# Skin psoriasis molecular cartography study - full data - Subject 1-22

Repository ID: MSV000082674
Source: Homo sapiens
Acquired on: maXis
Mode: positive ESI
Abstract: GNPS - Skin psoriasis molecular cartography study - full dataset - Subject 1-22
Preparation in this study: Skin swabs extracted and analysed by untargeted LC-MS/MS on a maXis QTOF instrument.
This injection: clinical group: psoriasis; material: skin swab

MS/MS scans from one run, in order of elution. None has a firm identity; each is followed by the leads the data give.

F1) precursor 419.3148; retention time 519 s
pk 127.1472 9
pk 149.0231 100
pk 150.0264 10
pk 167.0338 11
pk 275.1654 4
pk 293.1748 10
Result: Likely formula C26H42O4 ([M+H]+, ion C26H43O4+).
Peak formulas, by exact mass: 293.1748 C17H25O4+ loss of C9H18; 167.0338 C8H7O4+; 149.0231 C8H5O3+; 127.1472 C9H19+
Ranked candidates for C26H42O4 [M+H]+: Diisononyl phthalate, CC(C)CCCCCCOC(=O)c1ccccc1C(=O)OCCCCCCC(C)C, p=30%; Octyl decyl phthalate, CCCCCCCCCCOC(=O)c1ccccc1C(=O)OCCCCCCCC, p=3%; Dinonyl phthalate, CCCCCCCCCOC(=O)c1ccccc1C(=O)OCCCCCCCCC, p=3%; other, p=64%

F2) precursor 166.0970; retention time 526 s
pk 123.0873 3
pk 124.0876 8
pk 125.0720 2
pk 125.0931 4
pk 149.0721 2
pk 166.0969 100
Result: Likely formula C8H11N3O ([M+H]+, ion C8H12N3O+). This scan alone may not settle the call.
Peak formulas, by exact mass: 166.0969 precursor; 125.0720 C6H9N2O+ loss of C2H3N; 124.0876 C6H10N3+ loss of C2H2O
Ranked candidates for C8H11N3O [M+H]+: N-(2,5-dimethylpyrimidin-4-yl)acetamide, CC(=O)Nc1nc(C)ncc1C (in silico), p=6%; CC(=O)Nc1cnc(C)nc1C (in silico), p=3%; CC(=O)Nc1nc(C)cnc1C (in silico), p=3%; other, p=88%

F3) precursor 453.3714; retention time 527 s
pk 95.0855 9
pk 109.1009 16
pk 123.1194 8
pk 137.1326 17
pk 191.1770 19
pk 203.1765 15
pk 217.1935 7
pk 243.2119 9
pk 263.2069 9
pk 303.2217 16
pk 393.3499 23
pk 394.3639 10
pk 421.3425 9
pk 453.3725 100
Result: Composition C31H49O2+; not identified further.

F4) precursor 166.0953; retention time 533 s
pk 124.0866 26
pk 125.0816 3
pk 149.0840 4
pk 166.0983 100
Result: Ion formula probably C8H12N3O+.
Peak formulas, by exact mass: 166.0983 precursor; 124.0866 C6H10N3+ loss of C2H2O

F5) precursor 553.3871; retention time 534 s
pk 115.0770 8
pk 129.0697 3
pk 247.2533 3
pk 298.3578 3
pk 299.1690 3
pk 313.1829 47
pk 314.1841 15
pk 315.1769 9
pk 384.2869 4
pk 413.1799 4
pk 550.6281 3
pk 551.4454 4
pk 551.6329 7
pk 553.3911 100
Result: Likely CCCCCCCCCCCCOC(=O)CCSCCC(=O)OCCCCCCC(O)CCCCC or a close isomer (C30H58O5S, [M+Na]+). Class: Carboxylic acids and derivatives. This ion alone may not settle the call.
Peak formulas, by exact mass: 553.3911 precursor; 299.1690 C16H27O3S+; 129.0697 C10H9+

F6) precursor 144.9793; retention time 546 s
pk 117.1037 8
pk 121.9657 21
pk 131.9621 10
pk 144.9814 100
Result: Reads as inorganic or metal-containing ion. This scan alone may not settle the call.

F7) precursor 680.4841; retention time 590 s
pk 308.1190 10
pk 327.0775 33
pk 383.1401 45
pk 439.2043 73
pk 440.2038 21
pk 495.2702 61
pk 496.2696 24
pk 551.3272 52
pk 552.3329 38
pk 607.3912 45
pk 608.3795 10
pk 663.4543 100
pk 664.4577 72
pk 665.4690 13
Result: Likely Tris(2,4-di-tert-butylphenyl)phosphate, CC(C)(C)c1ccc(OP(=O)(Oc2ccc(C(C)(C)C)cc2C(C)(C)C)Oc2ccc(C(C)(C)C)cc2C(C)(C)C)c(C(C)(C)C)c1 (C42H63O4P, [M+NH4]+).
Peak formulas, by exact mass: 664.4577 C42H65O4P+•; 663.4543 C42H64O4P+ loss of NH3; 607.3912 C38H56O4P+ loss of C4H11N; 552.3329 C34H49O4P+•; 551.3272 C34H48O4P+ loss of C8H19N; 496.2696 C30H41O4P+•; 439.2043 C26H32O4P+; 383.1401 C22H24O4P+; 327.0775 C18H16O4P+
Ranked candidates for C42H63O4P [M+NH4]+: Tris(2,4-di-tert-butylphenyl)phosphate, CC(C)(C)c1ccc(OP(=O)(Oc2ccc(C(C)(C)C)cc2C(C)(C)C)Oc2ccc(C(C)(C)C)cc2C(C)(C)C)c(C(C)(C)C)c1, p=81%; other, p=19%

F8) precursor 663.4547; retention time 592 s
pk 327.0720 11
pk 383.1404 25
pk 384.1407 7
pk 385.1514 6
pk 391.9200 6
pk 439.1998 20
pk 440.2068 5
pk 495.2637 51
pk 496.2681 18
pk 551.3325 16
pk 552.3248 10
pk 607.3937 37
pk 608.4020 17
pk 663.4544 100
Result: Likely Tris(2,4-di-tert-butylphenyl)phosphate, CC(C)(C)c1ccc(OP(=O)(Oc2ccc(C(C)(C)C)cc2C(C)(C)C)Oc2ccc(C(C)(C)C)cc2C(C)(C)C)c(C(C)(C)C)c1 (C42H63O4P, [M+H]+). Class: Organic phosphoric acids and derivatives.
Peak formulas, by exact mass: 663.4544 precursor; 608.4020 C38H57O4P+•; 607.3937 C38H56O4P+ loss of C4H8; 495.2637 C30H40O4P+ loss of C12H24; 439.1998 C26H32O4P+; 383.1404 C22H24O4P+
Ranked candidates for C42H63O4P [M+H]+: Tris(2,4-di-tert-butylphenyl)phosphate, CC(C)(C)c1ccc(OP(=O)(Oc2ccc(C(C)(C)C)cc2C(C)(C)C)Oc2ccc(C(C)(C)C)cc2C(C)(C)C)c(C(C)(C)C)c1, p=80%; other, p=20%
